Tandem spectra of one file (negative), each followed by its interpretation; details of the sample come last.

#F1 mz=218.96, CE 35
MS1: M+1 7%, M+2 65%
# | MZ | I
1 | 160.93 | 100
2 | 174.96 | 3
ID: Tentative composition C8H5Cl2O3-. Retention 1572 s.

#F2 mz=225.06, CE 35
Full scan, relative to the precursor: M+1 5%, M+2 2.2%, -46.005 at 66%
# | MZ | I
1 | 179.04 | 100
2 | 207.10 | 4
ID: Tentative composition C7H13O8-. This scan alone may not settle the call. Retention 1573 s.

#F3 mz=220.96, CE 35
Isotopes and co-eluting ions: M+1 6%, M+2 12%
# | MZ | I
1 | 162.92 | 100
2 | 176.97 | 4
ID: The ion is C8H5Cl2O3-. What was isolated is the M+2 isotope of that ion. Retention 1573 s.

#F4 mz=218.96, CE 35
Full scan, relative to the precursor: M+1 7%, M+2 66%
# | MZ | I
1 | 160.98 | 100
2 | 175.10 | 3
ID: Tentative composition C8H5Cl2O3-. Retention 1574 s.

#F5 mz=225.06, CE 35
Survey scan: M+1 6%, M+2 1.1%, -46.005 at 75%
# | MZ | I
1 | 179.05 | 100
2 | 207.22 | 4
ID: Tentative composition C7H13O8-. This scan alone may not settle the call. Retention 1574 s.

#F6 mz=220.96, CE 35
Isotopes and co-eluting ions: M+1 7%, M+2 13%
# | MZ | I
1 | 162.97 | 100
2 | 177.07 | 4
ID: Tentatively 2,4-Dichlorophenoxyacetic acid, O=C(O)COc1ccc(Cl)cc1Cl or a related isomer (C8H6Cl2O3, [M-H]-). What was isolated is the M+2 isotope of that ion. Retention 1575 s.

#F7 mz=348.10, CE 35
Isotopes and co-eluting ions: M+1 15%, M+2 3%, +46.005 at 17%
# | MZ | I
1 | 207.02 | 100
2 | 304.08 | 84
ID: Tentatively Ampicillin, CC1(C)SC2C(NC(=O)C(N)c3ccccc3)C(=O)N2C1C(=O)O or a related isomer (C16H19N3O4S, [M-H]-). This scan alone may not settle the call. Retention 1576 s.
Chance of each structure for C16H19N3O4S [M-H]-: Ampicillin, CC1(C)SC2C(NC(=O)C(N)c3ccccc3)C(=O)N2C1C(=O)O (56%); CC1(C)SC2CN(NC(=O)Cc3ccccc3)C(=O)N2C1C(=O)O (6%); Penicillin T, CC1(C)SC2C(NC(=O)Cc3ccc(N)cc3)C(=O)N2C1C(=O)O (6%); cephradine, CC1=C(C(=O)O)N2C(=O)C(NC(=O)C(N)C3=CCC=CC3)C2SC1 (4%); none of these (28%)

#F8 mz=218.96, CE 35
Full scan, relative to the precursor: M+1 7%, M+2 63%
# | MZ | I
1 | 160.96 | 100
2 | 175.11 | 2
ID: Likely 2,4-Dichlorophenoxyacetic acid, O=C(O)COc1ccc(Cl)cc1Cl (C8H6Cl2O3, [M-H]-). This scan alone may not settle the call. Retention 1576 s.
Chance of each structure for C8H6Cl2O3 [M-H]-: 2,4-Dichlorophenoxyacetic acid, O=C(O)COc1ccc(Cl)cc1Cl (73%); 3,4-dichlorophenoxyacetic acid, O=C(O)COc1ccc(Cl)c(Cl)c1 (3%); none of these (24%)

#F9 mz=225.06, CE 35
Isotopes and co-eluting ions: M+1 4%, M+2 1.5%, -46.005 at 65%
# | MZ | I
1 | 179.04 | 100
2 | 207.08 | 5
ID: Tentative composition C7H13O8-. This scan alone may not settle the call. Retention 1576 s.

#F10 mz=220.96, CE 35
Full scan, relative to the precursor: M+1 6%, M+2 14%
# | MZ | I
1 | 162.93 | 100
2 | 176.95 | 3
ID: The ion is C8H5Cl2O3-. What was isolated is the M+2 isotope of that ion. Retention 1576 s.

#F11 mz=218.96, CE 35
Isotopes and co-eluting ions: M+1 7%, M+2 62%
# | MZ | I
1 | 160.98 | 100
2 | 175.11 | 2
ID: Tentative composition C8H5Cl2O3-. This scan alone may not settle the call. Retention 1578 s.

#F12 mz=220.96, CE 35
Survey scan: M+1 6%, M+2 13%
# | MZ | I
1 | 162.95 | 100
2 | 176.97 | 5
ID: The ion is C8H5Cl2O3-. What was isolated is the M+2 isotope of that ion. Retention 1578 s.

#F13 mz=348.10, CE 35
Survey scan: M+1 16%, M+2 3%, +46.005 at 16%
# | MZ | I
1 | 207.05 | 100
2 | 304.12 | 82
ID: Tentatively Ampicillin, CC1(C)SC2C(NC(=O)C(N)c3ccccc3)C(=O)N2C1C(=O)O or a related isomer (C16H19N3O4S, [M-H]-). This scan alone may not settle the call. Retention 1579 s.
Chance of each structure for C16H19N3O4S [M-H]-: Ampicillin, CC1(C)SC2C(NC(=O)C(N)c3ccccc3)C(=O)N2C1C(=O)O (56%); CC1(C)SC2CN(NC(=O)Cc3ccccc3)C(=O)N2C1C(=O)O (6%); Penicillin T, CC1(C)SC2C(NC(=O)Cc3ccc(N)cc3)C(=O)N2C1C(=O)O (6%); cephradine, CC1=C(C(=O)O)N2C(=O)C(NC(=O)C(N)C3=CCC=CC3)C2SC1 (4%); none of these (28%)

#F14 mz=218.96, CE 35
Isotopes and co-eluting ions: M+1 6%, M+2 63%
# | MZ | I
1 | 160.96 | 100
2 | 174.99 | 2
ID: Likely 2,4-Dichlorophenoxyacetic acid, O=C(O)COc1ccc(Cl)cc1Cl (C8H6Cl2O3, [M-H]-). Retention 1579 s.
Chance of each structure for C8H6Cl2O3 [M-H]-: 2,4-Dichlorophenoxyacetic acid, O=C(O)COc1ccc(Cl)cc1Cl (79%); 3,4-dichlorophenoxyacetic acid, O=C(O)COc1ccc(Cl)c(Cl)c1 (3%); none of these (18%)

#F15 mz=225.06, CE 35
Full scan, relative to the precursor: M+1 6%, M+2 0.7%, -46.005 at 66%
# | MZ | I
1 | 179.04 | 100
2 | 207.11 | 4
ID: Tentative composition C7H13O8-. This scan alone may not settle the call. Retention 1580 s.

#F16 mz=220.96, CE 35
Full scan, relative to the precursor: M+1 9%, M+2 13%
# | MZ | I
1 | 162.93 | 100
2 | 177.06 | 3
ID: The ion is C8H5Cl2O3-. What was isolated is the M+2 isotope of that ion. Retention 1580 s.

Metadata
Listed for the study as a whole: Jatropha curcas, blank sample
Mass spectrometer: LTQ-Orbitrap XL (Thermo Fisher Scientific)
Sample metadata: tissue: fruit; organism: Jatropha curcas; isolate: KDRI2022_SE15_JC0004; dev stage: stage 4
Title: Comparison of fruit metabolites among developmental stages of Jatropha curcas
